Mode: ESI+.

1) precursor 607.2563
{"msms": {"86.0983": 4, "129.1022": [11, "C6H13N2O+"], "417.1723": 4, "607.2575": [100, "precursor"]}}
ID: Ion formula probably C30H38F3N4O4S+. A better scan would help confirm this. It comes off at 3.7 min.
Possible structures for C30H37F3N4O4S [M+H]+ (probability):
- C=CS(=O)(=O)NCC1CCN(C(=O)c2ccc(C(CC3CCCNC3)C(=O)NCc3ccc(C(F)(F)F)cc3)cc2)C1, p=14%
- something else, p=86%

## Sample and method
Source: Mus musculus
Instrument: impact
Preparation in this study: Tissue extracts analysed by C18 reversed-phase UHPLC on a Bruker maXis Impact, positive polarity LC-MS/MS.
Run details: material: uterus; method: C18 RP-UHPLC positive maXis Impact
Accession: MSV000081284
